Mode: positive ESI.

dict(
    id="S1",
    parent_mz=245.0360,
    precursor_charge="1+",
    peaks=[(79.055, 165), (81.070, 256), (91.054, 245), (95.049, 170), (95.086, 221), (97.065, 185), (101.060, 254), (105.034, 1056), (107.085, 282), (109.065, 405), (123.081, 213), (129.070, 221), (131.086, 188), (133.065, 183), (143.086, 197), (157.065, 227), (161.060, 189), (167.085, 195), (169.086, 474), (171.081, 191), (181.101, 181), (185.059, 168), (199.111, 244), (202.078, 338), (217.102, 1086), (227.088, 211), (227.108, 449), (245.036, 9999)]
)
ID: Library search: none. No formula scored well. Fragments with one fitting formula: 129.070 C10H9+, 91.054 C7H7+, 79.055 C6H7+. Possible markers: 91.054 (benzyl or tropylium). Elutes at 3.2 min.

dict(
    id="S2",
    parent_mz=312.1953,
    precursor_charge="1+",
    peaks=[(86.060, 554, "C4H8NO+"), (100.112, 3491, "C6H14N+"), (105.034, 383), (107.049, 9999, "C7H7O+"), (110.097, 449, "C7H12N+"), (115.087, 721), (138.092, 554, "C8H12NO+"), (175.075, 309), (181.101, 301), (206.154, 3049, "C13H20NO+"), (249.113, 450), (259.075, 484), (259.133, 544), (277.108, 395), (277.144, 723), (295.154, 458), (312.194, 997, "C20H26NO2+ (precursor)")]
)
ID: Ion C20H26NO2+, likely [M+H]+ of C20H25NO2; structure open. (p = 0.87). Elutes at 2.8 min.

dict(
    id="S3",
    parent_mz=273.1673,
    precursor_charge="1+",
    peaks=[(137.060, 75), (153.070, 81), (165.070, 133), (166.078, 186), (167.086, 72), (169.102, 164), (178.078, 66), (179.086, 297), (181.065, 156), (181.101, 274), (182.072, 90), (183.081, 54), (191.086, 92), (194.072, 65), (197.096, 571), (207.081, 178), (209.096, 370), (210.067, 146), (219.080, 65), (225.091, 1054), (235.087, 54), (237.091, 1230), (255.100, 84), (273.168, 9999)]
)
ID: Composition C12H26NaO5+; not identified further. Another ion of the same compound would help confirm this. Elutes at 2.4 min.

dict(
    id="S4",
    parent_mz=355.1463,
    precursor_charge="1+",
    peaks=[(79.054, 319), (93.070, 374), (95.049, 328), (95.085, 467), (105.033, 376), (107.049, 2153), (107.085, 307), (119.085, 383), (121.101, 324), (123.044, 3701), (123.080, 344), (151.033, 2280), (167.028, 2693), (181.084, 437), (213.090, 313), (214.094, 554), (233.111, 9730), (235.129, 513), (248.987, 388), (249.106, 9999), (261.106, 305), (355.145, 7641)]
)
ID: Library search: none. No formula scored well. Fragments with one fitting formula: 123.044 C7H7O2+, 107.049 C7H7O+. Elutes at 3.8 min.

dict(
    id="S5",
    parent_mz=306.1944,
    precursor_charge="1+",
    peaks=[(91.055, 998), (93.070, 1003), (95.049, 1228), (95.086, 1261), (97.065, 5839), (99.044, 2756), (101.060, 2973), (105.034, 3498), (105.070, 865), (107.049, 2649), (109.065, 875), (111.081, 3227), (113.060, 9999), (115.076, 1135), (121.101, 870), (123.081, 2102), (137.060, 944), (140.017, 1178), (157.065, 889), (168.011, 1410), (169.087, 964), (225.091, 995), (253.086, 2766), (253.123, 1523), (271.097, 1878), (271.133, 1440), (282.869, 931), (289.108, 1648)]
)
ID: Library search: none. No formula scored well. Fragments with one fitting formula: 121.101 C9H13+, 115.076 C6H11O2+, 113.060 C6H9O2+, 111.081 C7H11O+, 105.070 C8H9+, 101.060 C5H9O2+, 99.044 C5H7O2+, 97.065 C6H9O+, 95.086 C7H11+, 95.049 C6H7O+, 93.070 C7H9+, 91.055 C7H7+. Elutes at 3.3 min.

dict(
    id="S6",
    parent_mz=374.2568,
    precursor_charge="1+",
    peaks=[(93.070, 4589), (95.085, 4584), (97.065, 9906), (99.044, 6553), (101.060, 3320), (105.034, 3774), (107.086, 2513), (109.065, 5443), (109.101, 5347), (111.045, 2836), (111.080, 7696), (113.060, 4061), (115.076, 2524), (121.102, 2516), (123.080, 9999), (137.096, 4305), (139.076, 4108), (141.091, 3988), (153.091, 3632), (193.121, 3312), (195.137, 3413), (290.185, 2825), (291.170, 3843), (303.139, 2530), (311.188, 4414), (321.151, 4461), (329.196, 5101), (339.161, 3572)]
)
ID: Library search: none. No formula scored well. Fragments with one fitting formula: 139.076 C8H11O2+, 137.096 C9H13O+, 121.102 C9H13+, 115.076 C6H11O2+, 113.060 C6H9O2+, 111.080 C7H11O+, 111.045 C6H7O2+, 109.101 C8H13+, 109.065 C7H9O+, 107.086 C8H11+, 101.060 C5H9O2+, 99.044 C5H7O2+, 97.065 C6H9O+, 95.085 C7H11+, 93.070 C7H9+. Elutes at 3.8 min.

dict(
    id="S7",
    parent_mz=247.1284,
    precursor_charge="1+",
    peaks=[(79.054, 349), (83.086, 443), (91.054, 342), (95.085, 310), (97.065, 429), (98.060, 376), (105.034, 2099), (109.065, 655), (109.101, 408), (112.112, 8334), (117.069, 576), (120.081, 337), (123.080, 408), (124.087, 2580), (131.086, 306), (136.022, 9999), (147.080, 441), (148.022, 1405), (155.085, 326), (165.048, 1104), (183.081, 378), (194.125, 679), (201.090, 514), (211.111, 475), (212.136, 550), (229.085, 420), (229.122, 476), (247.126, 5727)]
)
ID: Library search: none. No formula scored well. Fragments with one fitting formula: 124.087 C6H10N3+, 112.112 C7H14N+, 109.065 C7H9O+. Elutes at 2.7 min.

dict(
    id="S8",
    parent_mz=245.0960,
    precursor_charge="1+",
    peaks=[(81.070, 308), (91.054, 430, "C7H7+"), (95.086, 257), (101.060, 517), (105.033, 460, "C7H5O+"), (109.065, 612), (111.044, 216), (123.080, 391), (129.070, 198, "C10H9+"), (143.085, 215), (169.086, 760), (169.100, 272), (181.101, 240), (185.097, 290), (185.133, 213), (199.113, 359), (199.148, 203), (202.078, 1359, "C16H10+•"), (209.133, 469), (215.086, 610, "C17H11+ (loss of CH2O)"), (216.093, 213), (217.101, 4306, "C17H13+ (loss of CO)"), (226.078, 440, "C18H10+•"), (227.086, 1431, "C18H11+ (loss of H2O)"), (227.143, 1776), (228.093, 524, "C18H12+•"), (230.109, 560), (245.096, 9999, "C18H13O+ (precursor)")]
)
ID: Ion C18H13O+, likely [M+H]+ of C18H12O; structure open. (p = 0.89). Elutes at 4.3 min.

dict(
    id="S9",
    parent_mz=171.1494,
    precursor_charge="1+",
    peaks=[(83.086, 1066, "C6H11+ (loss of C3H8N2O)"), (89.071, 6645, "C3H9N2O+ (loss of C6H10)"), (171.149, 9999, "C9H19N2O+ (precursor)")]
)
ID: Ion C9H19N2O+, likely [M+H]+ of C9H18N2O; structure open. (p = 0.93). Elutes at 2.8 min.
Candidates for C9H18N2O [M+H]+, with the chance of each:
  2-amino-N-cyclohexylpropanamide, CC(N)C(=O)NC1CCCCC1 (0.08)
  2-(methylamino)-N-(1-methylcyclopentyl)acetamide, CNCC(=O)NC1(C)CCCC1 (0.04)
  1-Cyclohexyl-3-ethylurea, CCNC(=O)NC1CCCCC1 (0.04)
  something else (0.84)

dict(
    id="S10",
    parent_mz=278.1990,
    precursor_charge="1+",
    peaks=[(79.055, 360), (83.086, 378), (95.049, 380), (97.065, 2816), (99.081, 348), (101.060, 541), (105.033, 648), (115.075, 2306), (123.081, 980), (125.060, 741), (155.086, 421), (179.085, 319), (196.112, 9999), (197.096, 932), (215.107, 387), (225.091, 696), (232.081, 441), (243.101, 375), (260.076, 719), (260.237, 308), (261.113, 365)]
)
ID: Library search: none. No formula scored well. Elutes at 3.5 min.

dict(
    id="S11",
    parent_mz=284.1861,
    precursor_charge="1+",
    peaks=[(81.070, 823, "C6H9+"), (91.055, 416, "C7H7+"), (93.070, 581, "C7H9+"), (95.086, 1044, "C7H11+"), (96.089, 529), (97.065, 384), (105.034, 1531, "C7H5O+"), (105.070, 409, "C8H9+"), (107.086, 459, "C8H11+"), (109.101, 556, "C8H13+"), (119.049, 378), (121.101, 543, "C9H13+"), (122.060, 417, "C7H8NO+"), (123.080, 545), (131.086, 624, "C10H11+"), (133.029, 9999, "C8H5O2+"), (133.101, 408, "C10H13+"), (136.076, 387), (145.102, 365), (163.075, 3352), (171.117, 364), (189.128, 490, "C13H17O+ (loss of C2H9NO3)"), (231.138, 622, "C15H19O2+ (loss of 2 H2O + NH3)"), (249.092, 900), (249.149, 574, "C15H21O3+ (loss of H2O + NH3)"), (266.211, 637), (267.105, 843), (267.160, 648, "C15H23O4+ (loss of NH3)")]
)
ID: Best ion formula, uncertain: C15H26NO4+. Another ion of the same compound would help confirm this. (p = 0.78). Elutes at 3.7 min.

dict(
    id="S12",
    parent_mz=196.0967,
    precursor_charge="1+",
    peaks=[(86.060, 323), (114.055, 375), (127.050, 427), (136.084, 702), (168.138, 788), (178.086, 9999, "C10H12NO2+ (loss of H2O)"), (178.122, 1089)]
)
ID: Best ion formula, uncertain: C10H14NO3+. (p = 0.82). Elutes at 2.5 min.

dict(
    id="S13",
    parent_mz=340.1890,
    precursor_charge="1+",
    peaks=[(107.049, 674, "C7H7O+"), (147.080, 330), (173.096, 981, "C12H13O+"), (191.107, 2235, "C12H15O2+"), (234.114, 434), (240.102, 2140, "C15H14NO2+"), (322.180, 9999, "C21H24NO2+ (loss of H2O)")]
)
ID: Best ion formula, uncertain: C21H26NO3+. (p = 0.78). Elutes at 4.1 min.

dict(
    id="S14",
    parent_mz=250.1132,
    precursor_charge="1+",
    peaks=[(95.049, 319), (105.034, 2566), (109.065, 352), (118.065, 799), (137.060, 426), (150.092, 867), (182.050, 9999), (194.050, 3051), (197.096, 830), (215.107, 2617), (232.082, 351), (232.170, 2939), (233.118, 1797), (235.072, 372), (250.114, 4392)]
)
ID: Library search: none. No formula scored well. Mass differences fit C4H8 to 194.050, C5H8 to 182.050. Elutes at 3.6 min.

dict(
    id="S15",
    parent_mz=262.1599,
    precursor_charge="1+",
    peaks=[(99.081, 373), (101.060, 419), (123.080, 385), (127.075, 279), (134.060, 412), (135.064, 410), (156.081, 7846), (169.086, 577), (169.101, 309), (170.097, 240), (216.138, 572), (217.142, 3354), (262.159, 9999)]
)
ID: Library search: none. No formula scored well. Fragments with one fitting formula: 156.081 C11H10N+, 101.060 C5H9O2+. Elutes at 4.2 min.

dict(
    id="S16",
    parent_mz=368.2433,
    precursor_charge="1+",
    peaks=[(105.034, 618, "C7H5O+"), (107.049, 2029, "C7H7O+"), (107.946, 589), (133.065, 635, "C9H9O+"), (147.081, 1346, "C10H11O+"), (173.096, 2971, "C12H13O+"), (173.110, 594), (191.107, 9999, "C12H15O2+"), (248.168, 624)]
)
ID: Best ion formula, uncertain: C20H34NO5+. (p = 0.80). Elutes at 4.2 min.

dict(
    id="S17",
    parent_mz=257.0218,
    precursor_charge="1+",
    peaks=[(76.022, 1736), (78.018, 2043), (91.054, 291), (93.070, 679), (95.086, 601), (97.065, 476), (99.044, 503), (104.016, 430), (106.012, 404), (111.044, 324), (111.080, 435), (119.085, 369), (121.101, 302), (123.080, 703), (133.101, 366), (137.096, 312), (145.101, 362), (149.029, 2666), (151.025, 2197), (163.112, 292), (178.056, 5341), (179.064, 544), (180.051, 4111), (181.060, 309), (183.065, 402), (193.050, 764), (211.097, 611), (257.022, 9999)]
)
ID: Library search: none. No formula scored well. Fragments with one fitting formula: 111.044 C6H7O2+, 99.044 C5H7O2+, 97.065 C6H9O+, 93.070 C7H9+, 91.054 C7H7+. Elutes at 2.6 min.

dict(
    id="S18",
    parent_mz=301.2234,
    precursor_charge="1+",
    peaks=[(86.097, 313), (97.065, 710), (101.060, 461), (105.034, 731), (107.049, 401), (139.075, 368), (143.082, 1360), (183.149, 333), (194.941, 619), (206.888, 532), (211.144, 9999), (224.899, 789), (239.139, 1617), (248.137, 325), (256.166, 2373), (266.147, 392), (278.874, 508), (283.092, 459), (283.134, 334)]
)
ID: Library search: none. Tentative formulas, best first: C14H29N4O3+, score 0.15. Mass differences fit C2H7N to 256.166. Fragments with one fitting formula: 143.082 C6H11N2O2+, 97.065 C6H9O+. Elutes at 3.0 min.

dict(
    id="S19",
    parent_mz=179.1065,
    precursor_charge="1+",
    peaks=[(81.034, 1060, "C5H5O+ (loss of C6H10O)"), (83.049, 428, "C5H7O+ (loss of C6H8O)"), (88.969, 454), (91.054, 2410, "C7H7+ (loss of C4H8O2)"), (93.070, 701, "C7H9+ (loss of C4H6O2)"), (95.086, 496, "C7H11+ (loss of C4H4O2)"), (97.040, 656), (105.070, 1643, "C8H9+ (loss of C3H6O2)"), (107.085, 1760, "C8H11+ (loss of C3H4O2)"), (109.029, 3705, "C6H5O2+ (loss of C5H10)"), (117.070, 470, "C9H9+ (loss of C2H6O2)"), (119.049, 570, "C8H7O+ (loss of C3H8O)"), (119.086, 1548, "C9H11+ (loss of C2H4O2)"), (120.053, 676), (121.065, 599, "C8H9O+ (loss of C3H6O)"), (121.101, 530, "C9H13+ (loss of C2H2O2)"), (128.951, 2257), (133.065, 643, "C9H9O+ (loss of C2H6O)"), (133.101, 4782, "C10H13+ (loss of CH2O2)"), (137.096, 3655, "C9H13O+ (loss of C2H2O)"), (137.106, 521), (146.961, 2349), (151.112, 522, "C10H15O+ (loss of CO)"), (161.060, 937), (161.096, 3711, "C11H13O+ (loss of H2O)"), (164.040, 1110), (169.977, 408), (179.106, 9999, "C11H15O2+ (precursor)")]
)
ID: Best ion formula, uncertain: C11H15O2+. This scan alone may not settle the call. (p = 0.90). Elutes at 2.5 min.

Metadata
Sample origin: Marinobacter
MS platform: Q Exactive
Preparation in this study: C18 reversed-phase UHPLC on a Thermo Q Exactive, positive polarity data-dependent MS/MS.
Treatment: iron 3 mM
Study: Bacterial inhibitory zone exp 20190118
Repository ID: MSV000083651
